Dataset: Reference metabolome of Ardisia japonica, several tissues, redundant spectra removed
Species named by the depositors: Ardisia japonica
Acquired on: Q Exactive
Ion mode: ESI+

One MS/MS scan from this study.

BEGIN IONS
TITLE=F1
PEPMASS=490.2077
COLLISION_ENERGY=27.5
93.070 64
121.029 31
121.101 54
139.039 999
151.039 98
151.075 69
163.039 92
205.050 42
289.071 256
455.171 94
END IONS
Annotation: Ion formula probably C25H32NO9+. Confidence 0.58.
Assigned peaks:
455.171: C25H27O8+ (H2O + NH3 lost)
289.071: C15H13O6+
205.050: C11H9O4+
163.039: C9H7O3+
151.075: C9H11O2+
151.039: C8H7O3+
139.039: C7H7O3+
121.101: C9H13+
93.070: C7H9+
